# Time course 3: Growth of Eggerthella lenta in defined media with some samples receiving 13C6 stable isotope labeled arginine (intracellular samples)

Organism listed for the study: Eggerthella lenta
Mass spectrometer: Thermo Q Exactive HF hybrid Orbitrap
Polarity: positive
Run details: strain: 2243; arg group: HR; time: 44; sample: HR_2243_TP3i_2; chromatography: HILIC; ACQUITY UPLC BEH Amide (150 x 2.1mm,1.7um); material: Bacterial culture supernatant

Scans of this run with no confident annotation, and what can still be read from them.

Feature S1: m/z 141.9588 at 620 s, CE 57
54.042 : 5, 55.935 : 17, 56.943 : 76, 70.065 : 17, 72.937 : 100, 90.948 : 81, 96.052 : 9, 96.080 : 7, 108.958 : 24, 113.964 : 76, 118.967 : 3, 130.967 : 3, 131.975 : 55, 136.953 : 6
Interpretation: Likely inorganic or metal-containing ion. (p = 0.80)

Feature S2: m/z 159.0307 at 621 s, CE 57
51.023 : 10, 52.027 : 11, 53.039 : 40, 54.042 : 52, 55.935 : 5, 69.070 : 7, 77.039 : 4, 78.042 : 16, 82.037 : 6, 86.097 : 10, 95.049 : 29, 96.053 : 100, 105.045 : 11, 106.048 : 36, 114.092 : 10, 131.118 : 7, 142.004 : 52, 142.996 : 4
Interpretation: Composition C6H8NO2S+; not identified further. What was isolated is the M+1 isotope of that ion.

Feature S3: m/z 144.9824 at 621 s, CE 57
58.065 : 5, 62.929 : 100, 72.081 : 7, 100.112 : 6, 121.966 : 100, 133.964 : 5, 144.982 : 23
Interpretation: Likely inorganic or metal-containing ion. (p = 0.80)

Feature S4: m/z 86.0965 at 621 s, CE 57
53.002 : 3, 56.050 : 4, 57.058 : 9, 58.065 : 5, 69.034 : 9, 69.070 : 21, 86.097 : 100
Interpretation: Likely formula C5H11N ([M+H]+, ion C5H12N+). (p = 0.80).
Candidates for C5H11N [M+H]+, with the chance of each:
- 0.07 pentan-2-imine, CCCC(C)=N
- 0.07 Piperidine, C1CCNCC1
- 0.86 none of these
Peak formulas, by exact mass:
- 56.050 C3H6N+ (loss of C2H6)
- 58.065 C3H8N+ (loss of C2H4)
- 69.070 C5H9+ (loss of NH3)
- 86.097 precursor

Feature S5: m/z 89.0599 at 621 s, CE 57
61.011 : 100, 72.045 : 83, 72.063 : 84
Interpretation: Composition C4H9O2+; not identified further. This scan alone may not settle the call. Much of the strong signal is not assigned to this ion.

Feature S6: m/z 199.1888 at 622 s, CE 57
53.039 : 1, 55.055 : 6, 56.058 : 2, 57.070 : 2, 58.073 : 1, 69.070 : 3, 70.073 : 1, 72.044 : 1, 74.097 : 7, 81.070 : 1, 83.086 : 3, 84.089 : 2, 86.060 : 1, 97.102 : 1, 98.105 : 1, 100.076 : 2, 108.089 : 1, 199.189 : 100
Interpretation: Low-mass fragments fit 74.097 C4H12N+.

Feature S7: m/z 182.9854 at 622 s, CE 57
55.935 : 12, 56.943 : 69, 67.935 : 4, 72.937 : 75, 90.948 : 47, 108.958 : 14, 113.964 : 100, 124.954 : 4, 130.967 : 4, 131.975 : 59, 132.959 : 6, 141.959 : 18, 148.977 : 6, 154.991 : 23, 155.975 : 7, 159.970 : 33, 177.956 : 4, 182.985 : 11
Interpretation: Likely inorganic or metal-containing ion. (p = 0.80)

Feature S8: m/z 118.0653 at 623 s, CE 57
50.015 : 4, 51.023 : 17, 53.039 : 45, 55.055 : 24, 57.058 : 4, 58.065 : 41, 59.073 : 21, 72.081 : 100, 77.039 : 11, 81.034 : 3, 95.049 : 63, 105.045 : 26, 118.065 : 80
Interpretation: Composition C8H8N+; not identified further. The spectrum may be mixed.

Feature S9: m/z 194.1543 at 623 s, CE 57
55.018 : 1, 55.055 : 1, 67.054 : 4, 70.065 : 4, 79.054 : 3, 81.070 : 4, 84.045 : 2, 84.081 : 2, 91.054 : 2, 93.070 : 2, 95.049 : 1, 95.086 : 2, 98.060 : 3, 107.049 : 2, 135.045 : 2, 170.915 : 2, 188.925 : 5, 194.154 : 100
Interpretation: Composition C12H20NO+; not identified further. (p = 0.99).
Peak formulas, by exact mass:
- 55.018 C3H3O+
- 55.055 C4H7+
- 67.054 C5H7+
- 70.065 C4H8N+
- 79.054 C6H7+
- 81.070 C6H9+
- 84.045 C4H6NO+
- 84.081 C5H10N+
- 91.054 C7H7+
- 93.070 C7H9+
- 95.049 C6H7O+ (loss of C6H13N)
- 95.086 C7H11+ (loss of C5H9NO)
- 98.060 C5H8NO+ (loss of C7H12)
- 107.049 C7H7O+ (loss of C5H13N)
- 194.154 precursor

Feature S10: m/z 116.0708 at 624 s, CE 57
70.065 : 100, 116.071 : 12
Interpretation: Likely formula C5H9NO2 ([M+H]+, ion C5H10NO2+). Class: Carboxylic acids and derivatives. (p = 0.72).
Candidates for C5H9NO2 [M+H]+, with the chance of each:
- 0.32 Proline, O=C(O)C1CCCN1
- 0.68 none of these
Peak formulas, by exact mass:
- 70.065 C4H8N+ (loss of CH2O2)
- 116.071 precursor

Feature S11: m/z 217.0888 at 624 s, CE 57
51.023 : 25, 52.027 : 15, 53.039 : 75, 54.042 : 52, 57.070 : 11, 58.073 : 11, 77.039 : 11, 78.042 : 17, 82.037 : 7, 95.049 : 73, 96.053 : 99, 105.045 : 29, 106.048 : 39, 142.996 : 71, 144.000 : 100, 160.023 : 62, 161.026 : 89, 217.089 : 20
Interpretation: Likely magnesium adduct ion: MgC4H16N3O4Na+. (p = 0.55)

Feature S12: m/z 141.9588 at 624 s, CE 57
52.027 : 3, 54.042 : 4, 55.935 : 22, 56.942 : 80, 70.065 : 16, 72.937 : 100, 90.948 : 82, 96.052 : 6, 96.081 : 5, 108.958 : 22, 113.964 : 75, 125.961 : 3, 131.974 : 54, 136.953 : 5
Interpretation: Likely inorganic or metal-containing ion. (p = 0.80)

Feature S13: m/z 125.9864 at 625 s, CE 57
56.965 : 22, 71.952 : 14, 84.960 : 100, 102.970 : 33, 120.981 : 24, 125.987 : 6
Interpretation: Likely calcium adduct ion: CaC3H4NO2+. (p = 0.65)

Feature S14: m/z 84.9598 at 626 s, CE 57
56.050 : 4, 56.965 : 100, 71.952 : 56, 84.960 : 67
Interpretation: Likely inorganic or metal-containing ion. (p = 0.80)

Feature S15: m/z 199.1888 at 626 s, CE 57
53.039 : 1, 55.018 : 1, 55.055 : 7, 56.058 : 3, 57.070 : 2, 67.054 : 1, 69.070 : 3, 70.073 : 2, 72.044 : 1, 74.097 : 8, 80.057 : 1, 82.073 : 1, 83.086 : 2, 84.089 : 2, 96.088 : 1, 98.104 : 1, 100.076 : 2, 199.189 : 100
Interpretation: Low-mass fragments fit 74.097 C4H12N+.
